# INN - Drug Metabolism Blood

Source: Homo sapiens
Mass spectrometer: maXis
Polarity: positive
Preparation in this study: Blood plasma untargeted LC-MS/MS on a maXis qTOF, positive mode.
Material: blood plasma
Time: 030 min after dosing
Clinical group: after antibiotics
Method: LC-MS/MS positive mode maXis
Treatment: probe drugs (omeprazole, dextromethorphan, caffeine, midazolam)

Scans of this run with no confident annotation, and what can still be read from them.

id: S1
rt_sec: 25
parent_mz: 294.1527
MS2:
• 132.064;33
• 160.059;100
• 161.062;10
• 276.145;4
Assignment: C12H24NO7+; most likely C12H23NO7 as [M+H]+. No structure assigned. Class: Carboxylic acids and derivatives.
Peaks:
132.064 C5H10NO3+ (loss of C7H14O4)
160.059 C6H10NO4+ (loss of C6H14O3)
276.145 C12H22NO6+ (loss of H2O)

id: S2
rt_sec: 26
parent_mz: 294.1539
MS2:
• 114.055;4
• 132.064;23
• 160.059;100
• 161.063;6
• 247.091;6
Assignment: C12H24NO7+; most likely C12H23NO7 as [M+H]+. No structure assigned. Class: Carboxylic acids and derivatives.
Peaks:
114.055 C5H8NO2+ (loss of C7H16O5)
132.064 C5H10NO3+ (loss of C7H14O4)
160.059 C6H10NO4+ (loss of C6H14O3)

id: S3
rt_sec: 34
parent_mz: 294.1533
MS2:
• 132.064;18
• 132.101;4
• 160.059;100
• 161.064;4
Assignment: C12H24NO7+; most likely C12H23NO7 as [M+H]+. No structure assigned. Class: Carboxylic acids and derivatives.
Peaks:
132.064 C5H10NO3+ (loss of C7H14O4)
132.101 C6H14NO2+ (loss of C6H10O5)
160.059 C6H10NO4+ (loss of C6H14O3)

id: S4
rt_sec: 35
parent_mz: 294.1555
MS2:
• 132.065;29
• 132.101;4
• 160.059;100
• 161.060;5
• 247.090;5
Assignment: C12H24NO7+; most likely C12H23NO7 as [M+H]+. No structure assigned. Class: Carboxylic acids and derivatives.
Peaks:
132.065 C5H10NO3+ (loss of C7H14O4)
132.101 C6H14NO2+ (loss of C6H10O5)
160.059 C6H10NO4+ (loss of C6H14O3)

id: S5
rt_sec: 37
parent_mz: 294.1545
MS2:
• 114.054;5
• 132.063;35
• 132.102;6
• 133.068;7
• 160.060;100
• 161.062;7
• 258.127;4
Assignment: Tentatively CC(C)CC(NC(C=O)C(O)C(O)C(O)CO)C(=O)O or a related isomer (C12H23NO7, [M+H]+). This scan alone may not settle the call.
Possible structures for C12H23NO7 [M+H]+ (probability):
CC(C)CC(NC(C=O)C(O)C(O)C(O)CO)C(=O)O 0.54
CC(C)CC(NC1OC(CO)C(O)C(O)C1O)C(=O)O 0.08
something else 0.38
Peaks:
114.054 C5H8NO2+ (loss of C7H16O5)
132.102 C6H14NO2+ (loss of C6H10O5)
160.060 C6H10NO4+ (loss of C6H14O3)

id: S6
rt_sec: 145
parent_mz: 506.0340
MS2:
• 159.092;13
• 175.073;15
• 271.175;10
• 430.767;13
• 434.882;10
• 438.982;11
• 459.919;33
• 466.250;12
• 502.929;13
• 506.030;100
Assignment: Formula: undetermined. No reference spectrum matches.

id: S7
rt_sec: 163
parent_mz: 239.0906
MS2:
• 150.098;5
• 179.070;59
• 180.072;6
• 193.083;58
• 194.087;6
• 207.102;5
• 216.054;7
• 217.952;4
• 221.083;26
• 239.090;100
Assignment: C12H15O5+; most likely C12H14O5 as [M+H]+. No structure assigned. This scan alone may not settle the call.
Possible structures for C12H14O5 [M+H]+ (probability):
3-carboxy-4-methyl-5-propylene-2-furanpropanoic acid, CC=Cc1oc(CCC(=O)O)c(C(=O)O)c1C 0.19
3,4-dimethyl-5-carboxyethyl-2-furanacrylic acid, Cc1c(C=CC(=O)O)oc(CCC(=O)O)c1C 0.04
something else 0.77
Peaks:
179.070 C10H11O3+ (loss of C2H4O2)
221.083 C12H13O4+ (loss of H2O)
239.090 C12H15O5+ precursor

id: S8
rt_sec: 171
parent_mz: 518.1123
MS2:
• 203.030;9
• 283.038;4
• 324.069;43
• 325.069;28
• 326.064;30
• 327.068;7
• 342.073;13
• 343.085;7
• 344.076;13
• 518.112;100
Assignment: Likely 1-hydroxymidazolam beta-glucuronide, O=C(O)C1OC(OCc2ncc3n2-c2ccc(Cl)cc2C(c2ccccc2F)=NC3)C(O)C(O)C1O or a close isomer (C24H21ClFN3O7, [M+H]+). Class: Benzodiazepines.
Possible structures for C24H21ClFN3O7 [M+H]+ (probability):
1-hydroxymidazolam beta-glucuronide, O=C(O)C1OC(OCc2ncc3n2-c2ccc(Cl)cc2C(c2ccccc2F)=NC3)C(O)C(O)C1O 0.72
something else 0.28

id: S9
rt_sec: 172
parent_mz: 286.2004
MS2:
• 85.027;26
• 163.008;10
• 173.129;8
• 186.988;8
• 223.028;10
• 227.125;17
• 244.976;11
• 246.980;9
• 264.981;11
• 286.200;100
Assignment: Ion formula C15H28NO4+; adduct and structure open. This scan alone may not settle the call.

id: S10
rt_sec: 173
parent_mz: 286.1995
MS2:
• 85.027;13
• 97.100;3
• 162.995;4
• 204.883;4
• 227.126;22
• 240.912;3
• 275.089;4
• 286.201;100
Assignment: Tentative composition C15H28NO4+. Class: Fatty Acyls.
Peaks:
85.027 C4H5O2+
97.100 C7H13+ (loss of C8H15NO4)
227.126 C12H19O4+ (loss of C3H9N)
286.201 C15H28NO4+ precursor

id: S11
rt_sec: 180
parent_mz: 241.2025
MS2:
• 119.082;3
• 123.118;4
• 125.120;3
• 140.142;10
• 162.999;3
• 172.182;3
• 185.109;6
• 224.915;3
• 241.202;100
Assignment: By mass alone: 172.182 C9H22N3+, 140.142 C9H18N+, 123.118 C9H15+. Formula: undetermined. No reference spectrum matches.

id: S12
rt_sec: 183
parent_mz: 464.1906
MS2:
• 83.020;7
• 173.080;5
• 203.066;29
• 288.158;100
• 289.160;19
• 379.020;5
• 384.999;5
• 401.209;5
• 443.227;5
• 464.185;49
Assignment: C23H30NO9+; most likely C23H29NO9 as [M+H]+. No structure assigned. Class: Organooxygen compounds. This scan alone may not settle the call.
Possible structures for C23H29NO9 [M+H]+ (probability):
COc1cc(C=CC=CC(=O)N2CCCCC2)ccc1OC1OC(C(=O)O)C(O)C(O)C1O (in silico) 0.19
COc1ccc(C=CC=CC(=O)N2CCCCC2)cc1OC1OC(C(=O)O)C(O)C(O)C1O (in silico) 0.03
something else 0.78
Peaks:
173.080 C8H13O4+
288.158 C17H22NO3+ (loss of C6H8O6)

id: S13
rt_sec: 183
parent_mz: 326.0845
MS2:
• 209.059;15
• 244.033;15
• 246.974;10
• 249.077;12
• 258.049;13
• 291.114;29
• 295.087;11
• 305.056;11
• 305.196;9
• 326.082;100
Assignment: [M+H]+ of C18H13ClFN3; best candidate, uncertain: Midazolam, Cc1ncc2n1-c1ccc(Cl)cc1C(c1ccccc1F)=NC2.

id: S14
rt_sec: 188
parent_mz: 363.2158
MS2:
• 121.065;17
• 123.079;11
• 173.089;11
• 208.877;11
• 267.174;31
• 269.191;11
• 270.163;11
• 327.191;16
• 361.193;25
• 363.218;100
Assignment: Tentative composition C21H31O5+.

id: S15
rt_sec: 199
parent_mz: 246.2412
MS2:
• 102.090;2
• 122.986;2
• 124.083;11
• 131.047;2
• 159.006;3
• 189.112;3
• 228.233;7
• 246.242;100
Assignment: Tentative composition C14H32NO2+. This scan alone may not settle the call.
